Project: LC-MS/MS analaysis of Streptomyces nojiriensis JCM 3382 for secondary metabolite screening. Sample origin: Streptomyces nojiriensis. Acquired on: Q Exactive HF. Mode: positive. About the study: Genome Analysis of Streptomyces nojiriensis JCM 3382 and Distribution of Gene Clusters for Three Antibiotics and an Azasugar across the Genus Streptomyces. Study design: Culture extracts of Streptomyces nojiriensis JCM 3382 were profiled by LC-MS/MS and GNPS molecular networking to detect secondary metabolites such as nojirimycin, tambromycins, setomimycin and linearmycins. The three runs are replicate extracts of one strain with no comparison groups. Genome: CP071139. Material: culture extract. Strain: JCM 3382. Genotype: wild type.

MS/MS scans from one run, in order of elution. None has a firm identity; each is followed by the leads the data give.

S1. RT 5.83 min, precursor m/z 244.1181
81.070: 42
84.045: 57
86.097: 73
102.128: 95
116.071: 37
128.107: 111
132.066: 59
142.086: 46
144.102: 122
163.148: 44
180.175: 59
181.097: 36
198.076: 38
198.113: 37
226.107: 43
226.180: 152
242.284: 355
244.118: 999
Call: Ion C11H18NO5+, likely [M+H]+ of C11H17NO5; structure open.

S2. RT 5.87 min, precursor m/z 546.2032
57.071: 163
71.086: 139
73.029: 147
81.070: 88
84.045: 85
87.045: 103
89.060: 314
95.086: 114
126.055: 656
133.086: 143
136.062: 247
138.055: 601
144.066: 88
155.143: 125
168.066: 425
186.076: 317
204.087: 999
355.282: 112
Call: [M+H]+ of C20H35NO16; a weak lead is CC(=O)NC1C(OC2OC(CO)C(OC3OC(CO)C(O)C(O)C3O)C(O)C2O)OC(CO)C(O)C1O or something close to it. Confidence 0.50.
Peaks: 204.087 C8H14NO5+; 186.076 C8H12NO4+; 168.066 C8H10NO3+; 155.143 C10H19O+; 144.066 C6H10NO3+; 138.055 C7H8NO2+; 133.086 C6H13O3+; 126.055 C6H8NO2+; 95.086 C7H11+; 89.060 C4H9O2+; 87.045 C4H7O2+; 84.045 C4H6NO+; 81.070 C6H9+; 73.029 C3H5O2+; 71.086 C5H11+; 57.071 C4H9+

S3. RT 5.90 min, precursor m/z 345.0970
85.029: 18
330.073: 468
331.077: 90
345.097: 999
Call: [M+H]+ of C18H16O7; probably Eupatilin, COc1ccc(-c2cc(=O)c3c(O)c(OC)c(O)cc3o2)cc1OC or a near isomer. Class: Flavonoids. Confidence 0.77.
Structure candidates for C18H16O7 [M+H]+, most likely first: Eupatilin, COc1ccc(-c2cc(=O)c3c(O)c(OC)c(O)cc3o2)cc1OC (0.25); Cirsilineol, COc1cc(-c2cc(=O)c3c(O)c(OC)c(OC)cc3o2)ccc1O (0.04); something else (0.71)
Peaks: 345.097 C18H17O7+ precursor; 330.073 C17H14O7+•

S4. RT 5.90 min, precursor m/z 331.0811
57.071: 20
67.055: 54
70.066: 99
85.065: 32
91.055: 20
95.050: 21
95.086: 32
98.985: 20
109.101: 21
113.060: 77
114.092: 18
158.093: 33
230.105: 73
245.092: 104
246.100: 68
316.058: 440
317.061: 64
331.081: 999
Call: Fragments with one fitting formula: 158.093 C6H12N3O2+, 113.060 C6H9O2+, 95.086 C7H11+, 85.065 C5H9O+. No formula scored well. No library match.

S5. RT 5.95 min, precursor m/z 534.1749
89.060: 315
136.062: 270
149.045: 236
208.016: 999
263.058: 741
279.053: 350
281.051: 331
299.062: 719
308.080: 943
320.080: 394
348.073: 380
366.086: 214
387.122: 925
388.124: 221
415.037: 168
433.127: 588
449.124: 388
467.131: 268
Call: Fragments with one fitting formula: 136.062 C5H6N5+, 89.060 C4H9O2+. Possible markers: 136.062 (protonated adenine), 89.060 (polyethylene glycol unit). No formula scored well. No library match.

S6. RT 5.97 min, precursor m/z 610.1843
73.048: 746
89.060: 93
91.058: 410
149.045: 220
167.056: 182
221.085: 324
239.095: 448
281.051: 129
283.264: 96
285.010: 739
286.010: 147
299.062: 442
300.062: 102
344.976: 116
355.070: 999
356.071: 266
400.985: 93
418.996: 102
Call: Fragments with one fitting formula: 149.045 C5H9O5+, 89.060 C4H9O2+. No formula scored well. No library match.

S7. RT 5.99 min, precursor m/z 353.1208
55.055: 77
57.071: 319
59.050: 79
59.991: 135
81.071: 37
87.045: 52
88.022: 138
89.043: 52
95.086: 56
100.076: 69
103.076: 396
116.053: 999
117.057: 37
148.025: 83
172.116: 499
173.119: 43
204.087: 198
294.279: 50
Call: Fragments with one fitting formula: 103.076 C5H11O2+, 100.076 C5H10NO+, 95.086 C7H11+, 87.045 C4H7O2+. No formula scored well. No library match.

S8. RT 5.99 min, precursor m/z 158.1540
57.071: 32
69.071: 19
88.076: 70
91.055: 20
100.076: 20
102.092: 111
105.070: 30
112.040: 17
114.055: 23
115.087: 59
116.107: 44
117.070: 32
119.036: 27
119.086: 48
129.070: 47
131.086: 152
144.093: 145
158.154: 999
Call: Ion C9H20NO+, likely [M+H]+ of C9H19NO; structure open.

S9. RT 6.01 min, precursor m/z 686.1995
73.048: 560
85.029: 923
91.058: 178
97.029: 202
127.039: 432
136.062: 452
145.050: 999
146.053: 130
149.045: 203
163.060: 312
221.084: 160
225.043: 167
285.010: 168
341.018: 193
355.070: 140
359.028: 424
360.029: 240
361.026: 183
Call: Fragments with one fitting formula: 149.045 C5H9O5+, 145.050 C6H9O4+, 136.062 C5H6N5+, 127.039 C6H7O3+, 97.029 C5H5O2+, 85.029 C4H5O2+. Possible markers: 136.062 (protonated adenine). No formula scored well. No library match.

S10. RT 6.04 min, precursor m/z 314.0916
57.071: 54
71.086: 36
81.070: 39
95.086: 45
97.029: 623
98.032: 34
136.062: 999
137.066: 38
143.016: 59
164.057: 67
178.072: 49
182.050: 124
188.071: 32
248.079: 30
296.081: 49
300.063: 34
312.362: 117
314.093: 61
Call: Ion C11H16N5O4S+, likely [M+H]+ of C11H15N5O4S; structure open. Class: 5'-deoxyribonucleosides. Confidence 0.95.
Structure candidates for C11H15N5O4S [M+H]+, most likely first: 5'-Deoxy-5'-(methylsulfinyl)adenosine, C[S+]([O-])CC1OC(n2cnc3c(N)ncnc32)C(O)C1O (0.30); something else (0.70)
Peaks: 314.093 C11H16N5O4S+ precursor; 296.081 C11H14N5O3S+ (H2O lost); 182.050 C6H8N5S+; 178.072 C7H8N5O+; 164.057 C6H6N5O+; 143.016 C6H7O2S+; 136.062 C5H6N5+; 97.029 C5H5O2+; 95.086 C7H11+; 57.071 C4H9+

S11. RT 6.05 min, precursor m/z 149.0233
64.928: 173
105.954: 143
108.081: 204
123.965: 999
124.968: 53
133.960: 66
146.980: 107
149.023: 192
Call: Ion formula C8H5O3+; adduct and structure open. May be an in-source fragment. Much of the strong signal is not assigned to this ion.

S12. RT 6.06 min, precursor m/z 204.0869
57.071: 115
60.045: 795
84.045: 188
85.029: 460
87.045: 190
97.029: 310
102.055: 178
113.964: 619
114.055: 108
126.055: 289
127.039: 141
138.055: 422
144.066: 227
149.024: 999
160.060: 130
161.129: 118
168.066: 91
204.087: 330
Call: Ion formula C8H14NO5+; adduct and structure open. Confidence 0.99.
Peaks: 204.087 C8H14NO5+ precursor; 168.066 C8H10NO3+ (2 H2O lost); 160.060 C6H10NO4+ (C2H4O lost); 144.066 C6H10NO3+ (C2H4O2 lost); 138.055 C7H8NO2+ (CH6O3 lost); 127.039 C6H7O3+ (C2H7NO2 lost); 126.055 C6H8NO2+ (C2H6O3 lost); 114.055 C5H8NO2+ (C3H6O3 lost); 102.055 C4H8NO2+; 97.029 C5H5O2+; 87.045 C4H7O2+; 85.029 C4H5O2+; 84.045 C4H6NO+; 60.045 C2H6NO+; 57.071 C4H9+

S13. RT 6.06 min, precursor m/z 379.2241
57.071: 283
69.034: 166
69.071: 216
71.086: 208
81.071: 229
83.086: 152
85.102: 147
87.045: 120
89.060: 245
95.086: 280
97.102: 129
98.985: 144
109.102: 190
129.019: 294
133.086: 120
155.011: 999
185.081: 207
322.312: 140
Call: Fragments with one fitting formula: 133.086 C6H13O3+, 129.019 C5H5O4+, 109.102 C8H13+, 95.086 C7H11+, 89.060 C4H9O2+, 87.045 C4H7O2+. Possible markers: 89.060 (polyethylene glycol unit). Tentative formulas, best first: C18H36O6P+ 0.18. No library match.

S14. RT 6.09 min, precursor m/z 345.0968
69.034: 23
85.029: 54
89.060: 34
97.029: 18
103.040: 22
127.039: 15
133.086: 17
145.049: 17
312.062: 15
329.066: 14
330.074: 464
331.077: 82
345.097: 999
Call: [M+H]+ of C18H16O7; probably Eupatilin, COc1ccc(-c2cc(=O)c3c(O)c(OC)c(O)cc3o2)cc1OC or a near isomer. Class: Flavonoids. Confidence 0.72.
Structure candidates for C18H16O7 [M+H]+, most likely first: Eupatilin, COc1ccc(-c2cc(=O)c3c(O)c(OC)c(O)cc3o2)cc1OC (0.24); Cirsilineol, COc1cc(-c2cc(=O)c3c(O)c(OC)c(OC)cc3o2)ccc1O (0.04); something else (0.72)
Peaks: 345.097 C18H17O7+ precursor; 330.074 C17H14O7+•; 103.040 C4H7O3+; 89.060 C4H9O2+; 85.029 C4H5O2+; 69.034 C4H5O+

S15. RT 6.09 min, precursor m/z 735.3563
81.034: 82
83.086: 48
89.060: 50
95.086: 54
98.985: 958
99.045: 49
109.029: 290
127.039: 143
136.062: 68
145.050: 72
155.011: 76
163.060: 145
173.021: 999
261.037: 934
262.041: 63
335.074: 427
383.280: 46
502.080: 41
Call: [M+H]+ of C31H59O17P; a weak lead is LPIM1(16:0/0:0), CCCCCCCCCCCCCCCC(=O)OCC(O)COP(=O)(O)OC1C(O)C(O)C(O)C(O)C1OC1OC(CO)C(O)C(O)C1O or something close to it. Class: Glycerophospholipids. Confidence 0.51.
Structure candidates for C31H59O17P [M+H]+, most likely first: LPIM1(16:0/0:0), CCCCCCCCCCCCCCCC(=O)OCC(O)COP(=O)(O)OC1C(O)C(O)C(O)C(O)C1OC1OC(CO)C(O)C(O)C1O (0.35); something else (0.65)
Peaks: 383.280 C22H39O5+; 335.074 C9H20O11P+; 261.037 C6H14O9P+; 173.021 C3H10O6P+; 163.060 C6H11O5+; 155.011 C3H8O5P+; 145.050 C6H9O4+; 127.039 C6H7O3+; 109.029 C6H5O2+; 99.045 C5H7O2+; 98.985 H4O4P+; 95.086 C7H11+; 89.060 C4H9O2+; 83.086 C6H11+; 81.034 C5H5O+

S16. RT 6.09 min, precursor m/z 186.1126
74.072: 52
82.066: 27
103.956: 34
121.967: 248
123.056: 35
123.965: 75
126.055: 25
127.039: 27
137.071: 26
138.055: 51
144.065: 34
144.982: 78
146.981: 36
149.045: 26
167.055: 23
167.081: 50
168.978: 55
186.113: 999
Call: Ion formula probably C9H16NO3+. The call may need more than this one scan.

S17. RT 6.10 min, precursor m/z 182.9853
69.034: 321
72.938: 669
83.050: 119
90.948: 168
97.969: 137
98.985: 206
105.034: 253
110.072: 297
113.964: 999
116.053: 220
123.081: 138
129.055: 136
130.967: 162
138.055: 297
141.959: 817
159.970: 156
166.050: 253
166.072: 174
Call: Reads as inorganic or metal-containing ion. A better scan would help confirm this. Confidence 0.78.

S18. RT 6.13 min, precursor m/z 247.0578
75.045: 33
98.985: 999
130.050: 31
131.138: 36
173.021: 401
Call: Tentative formulas, best first: C6H16O8P+ 0.72. If right, neutral C6H15O8P, [M+H]+. Under C6H16O8P+: fragment formulas: 173.021 C3H10O6P+, 98.985 H4O4P+. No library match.

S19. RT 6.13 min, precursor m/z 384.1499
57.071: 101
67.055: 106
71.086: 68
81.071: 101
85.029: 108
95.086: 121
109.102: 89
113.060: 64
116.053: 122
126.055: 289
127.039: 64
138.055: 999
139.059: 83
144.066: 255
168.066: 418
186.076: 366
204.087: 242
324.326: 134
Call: [M+H]+ of C14H25NO11; a weak lead is Glycan Lacto-N-biose, CC(=O)NC1C(O)OC(CO)C(O)C1OC1OC(CO)C(O)C(O)C1O or something close to it. Class: Organooxygen compounds. Confidence 0.69.
Peaks: 204.087 C8H14NO5+; 186.076 C8H12NO4+; 168.066 C8H10NO3+; 144.066 C6H10NO3+; 138.055 C7H8NO2+; 127.039 C6H7O3+; 126.055 C6H8NO2+; 113.060 C6H9O2+; 109.102 C8H13+; 95.086 C7H11+; 85.029 C4H5O2+; 81.071 C6H9+; 71.086 C5H11+; 67.055 C5H7+; 57.071 C4H9+

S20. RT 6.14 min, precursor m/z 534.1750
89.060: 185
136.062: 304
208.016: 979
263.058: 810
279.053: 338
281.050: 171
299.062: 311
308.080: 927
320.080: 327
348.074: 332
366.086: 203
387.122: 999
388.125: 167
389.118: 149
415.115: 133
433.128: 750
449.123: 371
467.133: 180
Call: Fragments with one fitting formula: 136.062 C5H6N5+, 89.060 C4H9O2+. Possible markers: 136.062 (protonated adenine), 89.060 (polyethylene glycol unit). No formula scored well. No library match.

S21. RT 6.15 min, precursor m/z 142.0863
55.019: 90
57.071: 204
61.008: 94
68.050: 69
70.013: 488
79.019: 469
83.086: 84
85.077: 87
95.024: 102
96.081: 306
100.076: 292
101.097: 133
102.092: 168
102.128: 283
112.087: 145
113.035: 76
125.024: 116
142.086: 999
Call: Ion formula C7H12NO2+; adduct and structure open. Confidence 0.99.
Peaks: 142.086 C7H12NO2+ precursor; 100.076 C5H10NO+ (C2H2O lost); 96.081 C6H10N+ (CH2O2 lost); 83.086 C6H11+ (CHNO2 lost); 79.019 C5H3O+ (C2H9NO lost); 68.050 C4H6N+ (C3H6O2 lost); 57.071 C4H9+ (C3H3NO2 lost); 55.019 C3H3O+ (C4H9NO lost)

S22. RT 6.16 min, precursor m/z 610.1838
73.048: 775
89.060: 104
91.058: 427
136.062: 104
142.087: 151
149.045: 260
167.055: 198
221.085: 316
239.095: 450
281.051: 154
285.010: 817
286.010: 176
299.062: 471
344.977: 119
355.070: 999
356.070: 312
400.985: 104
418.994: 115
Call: Fragments with one fitting formula: 149.045 C5H9O5+, 142.087 C7H12NO2+, 136.062 C5H6N5+, 89.060 C4H9O2+. No formula scored well. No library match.

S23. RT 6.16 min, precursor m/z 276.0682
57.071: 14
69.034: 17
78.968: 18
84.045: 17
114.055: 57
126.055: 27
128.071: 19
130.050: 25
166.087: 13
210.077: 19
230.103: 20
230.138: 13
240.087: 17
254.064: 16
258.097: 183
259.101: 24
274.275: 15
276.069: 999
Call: Fragments with one fitting formula: 130.050 C5H8NO3+, 126.055 C6H8NO2+, 114.055 C5H8NO2+, 84.045 C4H6NO+. No formula scored well. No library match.

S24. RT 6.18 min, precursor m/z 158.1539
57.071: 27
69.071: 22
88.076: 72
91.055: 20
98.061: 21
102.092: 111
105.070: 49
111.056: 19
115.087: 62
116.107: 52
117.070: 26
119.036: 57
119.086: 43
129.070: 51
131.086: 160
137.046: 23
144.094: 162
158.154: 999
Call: Ion C9H20NO+, likely [M+H]+ of C9H19NO; structure open.

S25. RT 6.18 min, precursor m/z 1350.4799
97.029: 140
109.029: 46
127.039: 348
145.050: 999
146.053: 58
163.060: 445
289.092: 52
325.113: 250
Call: Fragments with one fitting formula: 145.050 C6H9O4+, 127.039 C6H7O3+, 97.029 C5H5O2+. No formula scored well. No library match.
